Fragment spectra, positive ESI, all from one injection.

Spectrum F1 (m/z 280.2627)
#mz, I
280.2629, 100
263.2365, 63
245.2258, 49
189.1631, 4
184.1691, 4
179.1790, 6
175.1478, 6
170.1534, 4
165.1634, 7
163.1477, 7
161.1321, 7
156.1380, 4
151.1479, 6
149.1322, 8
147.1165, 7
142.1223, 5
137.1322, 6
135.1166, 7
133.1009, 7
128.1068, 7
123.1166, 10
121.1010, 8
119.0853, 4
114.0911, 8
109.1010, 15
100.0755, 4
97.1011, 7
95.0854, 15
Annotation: Likely formula C18H33NO ([M+H]+, ion C18H34NO+). Class: Fatty Acyls. Retention time: 22.9 min.
Peaks:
- 95.0854: C7H11+
- 97.1011: C7H13+
- 100.0755: C5H10NO+
- 109.1010: C8H13+
- 114.0911: C6H12NO+
- 119.0853: C9H11+
- 121.1010: C9H13+
- 123.1166: C9H15+
- 128.1068: C7H14NO+
- 133.1009: C10H13+
- 135.1166: C10H15+
- 137.1322: C10H17+
- 142.1223: C8H16NO+
- 147.1165: C11H15+
- 149.1322: C11H17+
- 151.1479: C11H19+
- 156.1380: C9H18NO+
- 163.1477: C12H19+
- 165.1634: C12H21+
- 170.1534: C10H20NO+
- 179.1790: C13H23+
- 184.1691: C11H22NO+ (loss of C7H12)
- 245.2258: C18H29+ (loss of H2O + NH3)
- 263.2365: C18H31O+ (loss of NH3)
- 280.2629: C18H34NO+ (precursor)

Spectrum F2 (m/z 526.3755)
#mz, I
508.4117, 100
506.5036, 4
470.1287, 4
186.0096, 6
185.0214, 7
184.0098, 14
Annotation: Composition C26H55NO7P+; not identified further. What was isolated is the M+2 isotope of that ion. Retention time: 22.9 min.

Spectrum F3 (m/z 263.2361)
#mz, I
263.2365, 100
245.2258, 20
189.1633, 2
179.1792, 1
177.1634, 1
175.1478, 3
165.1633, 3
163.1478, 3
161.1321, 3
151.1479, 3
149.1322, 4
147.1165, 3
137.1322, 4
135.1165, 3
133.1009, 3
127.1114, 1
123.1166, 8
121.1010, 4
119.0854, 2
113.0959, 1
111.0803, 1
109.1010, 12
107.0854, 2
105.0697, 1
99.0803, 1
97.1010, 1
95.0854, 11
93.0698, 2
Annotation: Probably FA 18:2, C18H32O2, as [M+H-H2O]+. Retention time: 23.0 min.
Peaks:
- 93.0698: C7H9+
- 95.0854: C7H11+
- 97.1010: C7H13+
- 99.0803: C6H11O+
- 105.0697: C8H9+
- 107.0854: C8H11+
- 109.1010: C8H13+
- 111.0803: C7H11O+
- 113.0959: C7H13O+
- 119.0854: C9H11+
- 121.1010: C9H13+
- 123.1166: C9H15+
- 127.1114: C8H15O+
- 133.1009: C10H13+
- 135.1165: C10H15+
- 137.1322: C10H17+
- 147.1165: C11H15+
- 149.1322: C11H17+
- 151.1479: C11H19+
- 161.1321: C12H17+
- 163.1478: C12H19+
- 165.1633: C12H21+ (loss of C6H10O)
- 175.1478: C13H19+ (loss of C5H12O)
- 177.1634: C13H21+ (loss of C5H10O)
- 179.1792: C13H23+ (loss of C5H8O)
- 189.1633: C14H21+ (loss of C4H10O)
- 245.2258: C18H29+ (loss of H2O)
- 263.2365: C18H31O+ (precursor)

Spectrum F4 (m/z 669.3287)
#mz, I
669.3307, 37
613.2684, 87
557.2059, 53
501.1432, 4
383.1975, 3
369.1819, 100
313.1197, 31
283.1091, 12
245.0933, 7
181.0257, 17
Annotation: Precursor loses C4H8 to 613.2684. Candidate ion formulas, none certain: C41H46N2NaO5+ 0.14. Retention time: 23.1 min.

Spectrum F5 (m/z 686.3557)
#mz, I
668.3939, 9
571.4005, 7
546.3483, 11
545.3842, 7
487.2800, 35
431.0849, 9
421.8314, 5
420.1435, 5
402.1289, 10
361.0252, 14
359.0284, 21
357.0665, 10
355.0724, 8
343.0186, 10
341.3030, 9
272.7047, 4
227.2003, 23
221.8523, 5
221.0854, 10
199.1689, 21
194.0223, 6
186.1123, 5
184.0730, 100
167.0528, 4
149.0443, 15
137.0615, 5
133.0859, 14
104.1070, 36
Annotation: Small ions: 149.0443 C5H9O5+, 133.0859 C6H13O3+, 104.1070 C5H14NO+. Retention time: 23.1 min.

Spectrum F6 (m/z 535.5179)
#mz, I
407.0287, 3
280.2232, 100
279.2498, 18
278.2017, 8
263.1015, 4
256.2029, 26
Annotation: Best ion formula, uncertain: C34H67N2O2+. A better scan would help confirm this. Some main peaks are unassigned, so the spectrum may be mixed. Retention time: 23.2 min.

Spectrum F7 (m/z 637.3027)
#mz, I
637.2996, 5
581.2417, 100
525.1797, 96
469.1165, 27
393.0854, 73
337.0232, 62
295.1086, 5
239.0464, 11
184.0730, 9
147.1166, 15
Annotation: Best ion formula, uncertain: C33H51O8P2+. Retention time: 23.2 min.
Peaks:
- 147.1166: C11H15+
- 239.0464: C11H12O4P+
- 295.1086: C15H20O4P+
- 337.0232: C11H15O8P2+
- 393.0854: C15H23O8P2+
- 469.1165: C21H27O8P2+
- 525.1797: C25H35O8P2+
- 581.2417: C29H43O8P2+ (loss of C4H8)
- 637.2996: C33H51O8P2+ (precursor)

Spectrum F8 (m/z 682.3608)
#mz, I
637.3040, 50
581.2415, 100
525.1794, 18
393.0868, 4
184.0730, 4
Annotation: Precursor loses C2H7N to 637.3040. Candidate ion formulas, none certain: C31H56NO15+ 0.62. If C31H56NO15+: fragment formulas: 637.3040 C29H49O15+, 581.2415 C25H41O15+, 525.1794 C21H33O15+. Retention time: 23.2 min.

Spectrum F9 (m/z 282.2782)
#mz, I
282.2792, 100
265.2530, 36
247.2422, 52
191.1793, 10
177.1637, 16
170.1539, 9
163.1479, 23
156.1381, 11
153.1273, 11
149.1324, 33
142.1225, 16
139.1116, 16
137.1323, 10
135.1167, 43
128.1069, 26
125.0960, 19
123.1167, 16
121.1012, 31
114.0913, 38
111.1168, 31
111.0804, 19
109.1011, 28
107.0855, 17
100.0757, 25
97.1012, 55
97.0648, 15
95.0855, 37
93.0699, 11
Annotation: Tentatively the lipid FA 18:1 amide (C18H35NO, [M+H]+). Retention time: 23.3 min.
Peaks:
- 93.0699: C7H9+
- 95.0855: C7H11+
- 97.0648: C6H9O+
- 97.1012: C7H13+
- 100.0757: C5H10NO+
- 107.0855: C8H11+
- 109.1011: C8H13+
- 111.0804: C7H11O+
- 111.1168: C8H15+
- 114.0913: C6H12NO+
- 121.1012: C9H13+
- 123.1167: C9H15+
- 125.0960: C8H13O+
- 128.1069: C7H14NO+
- 135.1167: C10H15+
- 137.1323: C10H17+
- 139.1116: C9H15O+
- 142.1225: C8H16NO+
- 149.1324: C11H17+
- 153.1273: C10H17O+
- 156.1381: C9H18NO+
- 170.1539: C10H20NO+
- 247.2422: C18H31+ (loss of H2O + NH3)
- 265.2530: C18H33O+ (loss of NH3)
- 282.2792: C18H36NO+ (precursor)

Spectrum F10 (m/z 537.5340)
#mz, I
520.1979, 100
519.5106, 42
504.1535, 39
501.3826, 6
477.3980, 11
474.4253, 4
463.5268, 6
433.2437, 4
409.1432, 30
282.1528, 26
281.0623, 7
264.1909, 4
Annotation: Best ion formula, uncertain: C34H69N2O2+. A better scan would help confirm this. Some main peaks are unassigned, so the spectrum may be mixed. Retention time: 23.3 min.

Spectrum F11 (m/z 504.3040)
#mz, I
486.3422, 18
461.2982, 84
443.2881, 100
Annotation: Probably LPE 18:0, C23H48NO7P, as [M+Na]+. A better scan would help confirm this. Retention time: 23.6 min.
Peaks:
- 443.2881: C22H45NaO5P+ (loss of CH3NO2)
- 461.2982: C22H47NaO6P+ (loss of HNCO)

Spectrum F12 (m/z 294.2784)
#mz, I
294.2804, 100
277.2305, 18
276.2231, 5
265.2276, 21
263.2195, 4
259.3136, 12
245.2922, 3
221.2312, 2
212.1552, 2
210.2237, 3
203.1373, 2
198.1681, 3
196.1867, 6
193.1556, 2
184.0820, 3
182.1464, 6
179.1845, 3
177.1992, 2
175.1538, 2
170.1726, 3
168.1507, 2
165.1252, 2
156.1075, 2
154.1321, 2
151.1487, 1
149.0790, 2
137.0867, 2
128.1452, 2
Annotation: Best ion formula, uncertain: C19H36NO+. A better scan would help confirm this. Retention time: 23.6 min.

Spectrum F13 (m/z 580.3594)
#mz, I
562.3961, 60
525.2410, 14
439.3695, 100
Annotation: Composition C28H55NO9P+; not identified further. A better scan would help confirm this. Retention time: 23.7 min.

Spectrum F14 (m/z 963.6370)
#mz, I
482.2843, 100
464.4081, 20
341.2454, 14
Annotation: Best ion formula, uncertain: C46H97N2O14P2+. A better scan would help confirm this. Retention time: 23.8 min.

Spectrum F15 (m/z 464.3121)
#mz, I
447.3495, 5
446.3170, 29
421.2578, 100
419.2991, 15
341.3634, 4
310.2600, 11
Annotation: Likely formula C23H46NO6P ([M+H]+, ion C23H47NO6P+). Class: Glycerophospholipids. A better scan would help confirm this. Retention time: 23.8 min.

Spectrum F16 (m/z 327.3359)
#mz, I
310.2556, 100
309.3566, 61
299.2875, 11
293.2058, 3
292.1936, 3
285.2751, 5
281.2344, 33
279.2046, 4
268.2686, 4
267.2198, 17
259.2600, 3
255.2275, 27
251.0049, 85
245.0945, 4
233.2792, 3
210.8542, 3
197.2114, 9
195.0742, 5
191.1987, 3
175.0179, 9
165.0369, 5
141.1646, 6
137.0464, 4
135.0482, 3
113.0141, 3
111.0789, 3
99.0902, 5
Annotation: Composition C20H43N2O+; not identified further. A better scan would help confirm this. Some main peaks are unassigned, so the spectrum may be mixed. Retention time: 23.9 min.

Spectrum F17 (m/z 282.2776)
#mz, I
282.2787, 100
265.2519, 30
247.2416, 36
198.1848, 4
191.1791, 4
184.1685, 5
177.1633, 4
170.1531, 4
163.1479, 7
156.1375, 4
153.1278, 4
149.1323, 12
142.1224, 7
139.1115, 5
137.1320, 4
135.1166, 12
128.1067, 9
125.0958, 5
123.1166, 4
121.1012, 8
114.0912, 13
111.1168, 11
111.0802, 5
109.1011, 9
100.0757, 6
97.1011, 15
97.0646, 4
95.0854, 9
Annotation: Tentatively the lipid FA 18:1 amide (C18H35NO, [M+H]+). Retention time: 24.3 min.
Peaks:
- 95.0854: C7H11+
- 97.0646: C6H9O+
- 97.1011: C7H13+
- 100.0757: C5H10NO+
- 109.1011: C8H13+
- 111.0802: C7H11O+
- 111.1168: C8H15+
- 114.0912: C6H12NO+
- 121.1012: C9H13+
- 123.1166: C9H15+
- 125.0958: C8H13O+
- 128.1067: C7H14NO+
- 135.1166: C10H15+
- 137.1320: C10H17+
- 139.1115: C9H15O+
- 142.1224: C8H16NO+
- 149.1323: C11H17+
- 153.1278: C10H17O+
- 156.1375: C9H18NO+
- 170.1531: C10H20NO+
- 184.1685: C11H22NO+ (loss of C7H14)
- 198.1848: C12H24NO+ (loss of C6H12)
- 247.2416: C18H31+ (loss of H2O + NH3)
- 265.2519: C18H33O+ (loss of NH3)
- 282.2787: C18H36NO+ (precursor)

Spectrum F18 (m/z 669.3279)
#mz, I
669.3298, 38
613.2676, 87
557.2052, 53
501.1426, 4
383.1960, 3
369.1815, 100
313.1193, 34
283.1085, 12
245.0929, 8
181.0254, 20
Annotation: Precursor loses C4H8 to 613.2676. Candidate ion formulas, none certain: C41H46N2NaO5+ 0.28. Retention time: 24.7 min.

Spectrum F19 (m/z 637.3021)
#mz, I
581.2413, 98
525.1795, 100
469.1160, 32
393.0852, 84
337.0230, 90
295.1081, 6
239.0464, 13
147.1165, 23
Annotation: Best ion formula, uncertain: C33H51O8P2+. Retention time: 24.8 min.
Peaks:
- 147.1165: C11H15+
- 239.0464: C11H12O4P+
- 295.1081: C15H20O4P+
- 337.0230: C11H15O8P2+
- 393.0852: C15H23O8P2+
- 469.1160: C21H27O8P2+
- 525.1795: C25H35O8P2+
- 581.2413: C29H43O8P2+ (loss of C4H8)
Candidates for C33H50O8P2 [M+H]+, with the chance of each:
- CC(C)(C)c1ccc(OP2(=O)OCC3(CO2)COP(=O)(Oc2ccc(C(C)(C)C)cc2C(C)(C)C)OC3)c(C(C)(C)C)c1 (0.28)
- not listed (0.72)

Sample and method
Species: Mus musculus
Acquired on: LTQ Orbitrap Velos
Study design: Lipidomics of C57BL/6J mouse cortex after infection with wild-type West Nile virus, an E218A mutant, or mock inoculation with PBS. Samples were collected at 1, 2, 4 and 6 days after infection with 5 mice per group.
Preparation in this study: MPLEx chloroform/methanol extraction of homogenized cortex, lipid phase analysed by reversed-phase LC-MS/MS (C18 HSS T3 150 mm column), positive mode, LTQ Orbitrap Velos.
Extract: MPLEx chloroform/methanol, lipid phase
Method: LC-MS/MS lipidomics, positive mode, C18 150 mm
Time: 1 days
Treatment: mock (PBS)
Strain: C57BL/6J
Material: brain cortex
Study: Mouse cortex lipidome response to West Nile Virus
